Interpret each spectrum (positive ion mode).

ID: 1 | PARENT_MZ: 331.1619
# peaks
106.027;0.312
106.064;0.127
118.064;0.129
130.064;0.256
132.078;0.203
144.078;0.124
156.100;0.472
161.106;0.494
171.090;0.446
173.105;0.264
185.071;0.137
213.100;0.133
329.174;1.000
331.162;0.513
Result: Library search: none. No confident formula. Fragments with one fitting formula: 173.105 C11H13N2+, 161.106 C10H13N2+, 156.100 C8H14NO2+, 118.064 C8H8N+, 106.064 C7H8N+. Retention time: 171 s.

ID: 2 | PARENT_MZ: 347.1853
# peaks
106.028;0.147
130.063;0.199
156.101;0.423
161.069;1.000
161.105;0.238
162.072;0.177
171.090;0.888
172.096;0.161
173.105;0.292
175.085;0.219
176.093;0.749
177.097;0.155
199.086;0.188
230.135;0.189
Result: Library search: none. Ranked ion formulas (unconfirmed): C19H28N2O2P+ (score 0.31, explains 77%). Fragments with one fitting formula: 173.105 C11H13N2+, 161.105 C10H13N2+. Retention time: 169 s.

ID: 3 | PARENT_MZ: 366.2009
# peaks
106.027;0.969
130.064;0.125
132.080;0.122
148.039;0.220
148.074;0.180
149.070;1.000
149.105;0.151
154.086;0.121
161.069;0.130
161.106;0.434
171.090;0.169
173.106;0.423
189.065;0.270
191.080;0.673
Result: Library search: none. No confident formula. Fragments with one fitting formula: 161.106 C10H13N2+, 149.105 C9H13N2+. Retention time: 160 s.

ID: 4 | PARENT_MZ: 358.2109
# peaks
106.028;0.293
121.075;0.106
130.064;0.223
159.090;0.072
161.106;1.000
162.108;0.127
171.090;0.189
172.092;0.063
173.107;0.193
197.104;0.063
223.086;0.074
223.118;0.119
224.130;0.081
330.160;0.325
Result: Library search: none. No confident formula. Fragments with one fitting formula: 161.106 C10H13N2+. Retention time: 173 s.

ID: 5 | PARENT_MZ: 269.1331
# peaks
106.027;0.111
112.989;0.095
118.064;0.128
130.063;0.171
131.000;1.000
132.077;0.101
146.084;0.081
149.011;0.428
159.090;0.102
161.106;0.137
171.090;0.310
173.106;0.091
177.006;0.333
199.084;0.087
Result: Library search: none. No confident formula. Retention time: 179 s.

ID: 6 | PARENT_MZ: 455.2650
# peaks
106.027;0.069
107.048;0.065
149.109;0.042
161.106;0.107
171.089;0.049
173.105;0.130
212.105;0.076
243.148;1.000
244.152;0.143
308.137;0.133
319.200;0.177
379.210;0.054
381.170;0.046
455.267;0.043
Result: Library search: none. No confident formula. Fragments with one fitting formula: 173.105 C11H13N2+, 161.106 C10H13N2+. Retention time: 158 s.

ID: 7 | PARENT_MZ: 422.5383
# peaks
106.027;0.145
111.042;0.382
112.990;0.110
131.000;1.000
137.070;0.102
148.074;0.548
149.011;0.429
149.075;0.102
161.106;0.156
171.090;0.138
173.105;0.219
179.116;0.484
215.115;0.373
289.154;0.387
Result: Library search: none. No confident formula. Fragments with one fitting formula: 173.105 C11H13N2+, 161.106 C10H13N2+, 137.070 C7H9N2O+. Retention time: 181 s.

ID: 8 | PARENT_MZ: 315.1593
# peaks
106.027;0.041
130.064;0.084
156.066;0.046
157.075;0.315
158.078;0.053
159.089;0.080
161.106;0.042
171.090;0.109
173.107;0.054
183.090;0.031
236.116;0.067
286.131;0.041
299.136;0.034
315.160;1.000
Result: Reads as calcium adduct ion (CaC16H25N3O+). Estimated probability 0.52. Retention time: 166 s.

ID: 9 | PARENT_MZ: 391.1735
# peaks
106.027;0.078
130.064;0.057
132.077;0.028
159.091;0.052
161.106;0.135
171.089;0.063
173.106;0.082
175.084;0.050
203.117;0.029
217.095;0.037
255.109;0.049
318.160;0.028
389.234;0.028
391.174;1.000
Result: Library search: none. No confident formula. Fragments with one fitting formula: 161.106 C10H13N2+. Retention time: 162 s.

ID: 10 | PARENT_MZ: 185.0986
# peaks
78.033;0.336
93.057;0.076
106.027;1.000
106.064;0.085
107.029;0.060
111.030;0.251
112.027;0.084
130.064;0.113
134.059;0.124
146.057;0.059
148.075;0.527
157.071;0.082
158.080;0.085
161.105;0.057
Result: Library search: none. No confident formula. Retention time: 163 s.

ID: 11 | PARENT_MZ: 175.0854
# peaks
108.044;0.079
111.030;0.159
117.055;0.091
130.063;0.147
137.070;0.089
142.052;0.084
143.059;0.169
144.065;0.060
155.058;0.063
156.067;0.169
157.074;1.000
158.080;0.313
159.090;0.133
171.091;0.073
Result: Peaks explained: 157.074 C10H9N2+, 143.059 C9H7N2+. Ion C10H11N2O+, likely [M+H]+ of C10H10N2O; structure open. Estimated probability 0.72. Retention time: 180 s.

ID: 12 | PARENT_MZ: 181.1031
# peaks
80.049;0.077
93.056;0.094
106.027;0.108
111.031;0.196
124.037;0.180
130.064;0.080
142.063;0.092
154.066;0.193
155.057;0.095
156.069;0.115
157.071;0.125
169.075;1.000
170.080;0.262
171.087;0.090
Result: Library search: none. No confident formula. Retention time: 175 s.

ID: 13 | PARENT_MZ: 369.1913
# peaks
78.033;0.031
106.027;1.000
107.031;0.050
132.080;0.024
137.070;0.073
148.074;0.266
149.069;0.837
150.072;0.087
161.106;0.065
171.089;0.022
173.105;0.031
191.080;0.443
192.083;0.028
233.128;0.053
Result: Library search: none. No confident formula. Fragments with one fitting formula: 161.106 C10H13N2+, 137.070 C7H9N2O+. Retention time: 162 s.

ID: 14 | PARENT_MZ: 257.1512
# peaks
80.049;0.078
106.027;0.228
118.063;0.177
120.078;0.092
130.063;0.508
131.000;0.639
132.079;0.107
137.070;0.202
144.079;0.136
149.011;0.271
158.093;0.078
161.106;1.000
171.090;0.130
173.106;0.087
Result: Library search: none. No confident formula. Fragments with one fitting formula: 80.049 C5H6N+. Retention time: 153 s.

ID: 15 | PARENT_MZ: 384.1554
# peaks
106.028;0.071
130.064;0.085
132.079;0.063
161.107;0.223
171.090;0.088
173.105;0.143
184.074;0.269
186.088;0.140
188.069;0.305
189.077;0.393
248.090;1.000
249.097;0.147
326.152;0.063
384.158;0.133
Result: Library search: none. No confident formula. Fragments with one fitting formula: 173.105 C11H13N2+. Retention time: 168 s.

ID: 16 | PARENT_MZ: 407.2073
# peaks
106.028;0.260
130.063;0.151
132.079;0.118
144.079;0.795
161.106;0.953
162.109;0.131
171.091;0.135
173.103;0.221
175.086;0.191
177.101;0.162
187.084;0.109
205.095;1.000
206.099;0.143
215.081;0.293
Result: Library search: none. No confident formula. Fragments with one fitting formula: 161.106 C10H13N2+, 144.079 C10H10N+. Retention time: 161 s.

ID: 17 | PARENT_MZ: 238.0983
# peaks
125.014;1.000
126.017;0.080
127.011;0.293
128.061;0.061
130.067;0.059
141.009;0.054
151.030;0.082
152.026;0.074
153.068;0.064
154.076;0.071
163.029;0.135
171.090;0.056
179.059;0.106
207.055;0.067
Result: Composition C13H17ClNO+; not identified further. A better scan would help confirm this. Estimated probability 0.98. Retention time: 167 s.

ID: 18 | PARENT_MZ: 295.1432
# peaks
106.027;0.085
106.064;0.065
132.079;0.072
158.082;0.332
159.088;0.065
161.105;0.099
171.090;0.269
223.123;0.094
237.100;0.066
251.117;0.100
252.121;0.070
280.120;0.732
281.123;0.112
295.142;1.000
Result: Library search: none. No confident formula. Fragments with one fitting formula: 161.105 C10H13N2+, 106.064 C7H8N+. Retention time: 148 s.

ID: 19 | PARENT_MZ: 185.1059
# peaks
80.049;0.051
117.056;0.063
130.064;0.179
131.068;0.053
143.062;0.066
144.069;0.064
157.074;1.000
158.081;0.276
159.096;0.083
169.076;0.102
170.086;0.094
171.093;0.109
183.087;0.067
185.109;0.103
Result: Ion formula probably C12H13N2+. This spectrum alone may not be enough to confirm it. Estimated probability 0.84. Retention time: 155 s.
Structure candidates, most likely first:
  2-phenyl-1,5,6,7-tetrahydropyrrolo[1,2-a]imidazol-4-ium, c1ccc(-c2c[n+]3c([nH]2)CCC3)cc1 as [M+H]+, p=0.09
  5-phenyl-2-prop-2-enyl-1H-imidazole, C=CCc1ncc(-c2ccccc2)[nH]1 as [M+H]+, p=0.03
  something else, p=0.88

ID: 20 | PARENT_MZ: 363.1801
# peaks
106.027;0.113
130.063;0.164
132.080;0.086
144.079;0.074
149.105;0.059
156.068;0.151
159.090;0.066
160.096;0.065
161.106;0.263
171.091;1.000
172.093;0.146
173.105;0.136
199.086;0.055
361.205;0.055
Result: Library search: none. No confident formula. Fragments with one fitting formula: 173.105 C11H13N2+, 144.079 C10H10N+. Retention time: 166 s.

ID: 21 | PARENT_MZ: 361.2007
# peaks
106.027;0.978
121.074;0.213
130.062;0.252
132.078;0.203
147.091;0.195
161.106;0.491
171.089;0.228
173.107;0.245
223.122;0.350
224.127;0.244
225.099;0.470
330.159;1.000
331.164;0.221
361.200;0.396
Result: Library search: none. No confident formula. Neutral losses: CH5N to 330.159. Fragments with one fitting formula: 121.074 C7H9N2+. Retention time: 174 s.

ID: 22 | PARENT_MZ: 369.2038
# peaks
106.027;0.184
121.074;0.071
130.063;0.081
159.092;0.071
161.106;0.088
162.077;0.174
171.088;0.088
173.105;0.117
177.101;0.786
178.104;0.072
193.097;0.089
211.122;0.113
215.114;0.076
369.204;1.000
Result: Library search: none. No confident formula. Fragments with one fitting formula: 173.105 C11H13N2+, 161.106 C10H13N2+, 121.074 C7H9N2+. Retention time: 156 s.

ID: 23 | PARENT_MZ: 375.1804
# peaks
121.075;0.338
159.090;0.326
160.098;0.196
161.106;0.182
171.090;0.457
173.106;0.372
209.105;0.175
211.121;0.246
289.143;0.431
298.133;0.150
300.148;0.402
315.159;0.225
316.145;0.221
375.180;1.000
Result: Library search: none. Ranked ion formulas (unconfirmed): C21H28ClN2O2+ (score 0.17, explains 87%). Neutral losses: C2H4O2 to 315.159, C2H5NO2 to 300.148. Fragments with one fitting formula: 173.106 C11H13N2+, 121.075 C7H9N2+. Retention time: 159 s.

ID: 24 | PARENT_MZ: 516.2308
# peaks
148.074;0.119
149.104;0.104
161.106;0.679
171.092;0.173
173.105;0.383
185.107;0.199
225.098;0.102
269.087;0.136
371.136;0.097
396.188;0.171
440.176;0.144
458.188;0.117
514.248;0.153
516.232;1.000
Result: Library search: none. No confident formula. Fragments with one fitting formula: 173.105 C11H13N2+, 161.106 C10H13N2+. Retention time: 172 s.

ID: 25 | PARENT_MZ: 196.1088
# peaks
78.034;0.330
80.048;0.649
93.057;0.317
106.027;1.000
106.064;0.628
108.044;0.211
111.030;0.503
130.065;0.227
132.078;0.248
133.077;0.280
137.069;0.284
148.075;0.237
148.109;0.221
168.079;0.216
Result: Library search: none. No confident formula. Fragments with one fitting formula: 106.064 C7H8N+, 80.048 C5H6N+. Retention time: 149 s.

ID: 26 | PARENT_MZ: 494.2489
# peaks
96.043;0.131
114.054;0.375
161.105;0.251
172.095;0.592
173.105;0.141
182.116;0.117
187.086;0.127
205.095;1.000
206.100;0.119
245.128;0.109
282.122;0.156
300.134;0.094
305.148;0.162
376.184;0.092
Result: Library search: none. No confident formula. Fragments with one fitting formula: 173.105 C11H13N2+, 172.095 C8H14NO3+, 161.105 C10H13N2+, 114.054 C5H8NO2+. Retention time: 159 s.

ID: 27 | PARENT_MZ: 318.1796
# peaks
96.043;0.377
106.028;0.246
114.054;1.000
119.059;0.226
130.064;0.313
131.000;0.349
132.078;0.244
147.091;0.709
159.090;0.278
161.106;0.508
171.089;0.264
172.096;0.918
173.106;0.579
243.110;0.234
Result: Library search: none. Ranked ion formulas (unconfirmed): C17H24N3O3+ (score 0.09, explains 73%). Fragments with one fitting formula: 173.106 C11H13N2+, 172.096 C8H14NO3+, 119.059 C7H7N2+, 114.054 C5H8NO2+, 96.043 C5H6NO+. Retention time: 155 s.

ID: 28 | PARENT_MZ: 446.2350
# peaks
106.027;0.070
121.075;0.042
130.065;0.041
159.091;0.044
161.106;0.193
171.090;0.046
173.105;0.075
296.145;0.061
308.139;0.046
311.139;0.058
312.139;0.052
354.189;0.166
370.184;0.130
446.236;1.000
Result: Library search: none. No confident formula. Fragments with one fitting formula: 173.105 C11H13N2+, 161.106 C10H13N2+. Retention time: 169 s.

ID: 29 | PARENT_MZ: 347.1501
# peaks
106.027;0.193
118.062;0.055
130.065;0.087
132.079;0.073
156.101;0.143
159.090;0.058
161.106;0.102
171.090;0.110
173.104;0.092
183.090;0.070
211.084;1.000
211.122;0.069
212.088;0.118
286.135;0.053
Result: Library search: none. No confident formula. Fragments with one fitting formula: 161.106 C10H13N2+. Retention time: 177 s.

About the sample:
Organism: Mus musculus
Acquired on: maXis
Study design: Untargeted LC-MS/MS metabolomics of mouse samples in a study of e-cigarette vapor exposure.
Run details: method: C18 reversed-phase UHPLC, positive mode, maXis Impact; extract: methanol
Data set: SEED - - E-cig
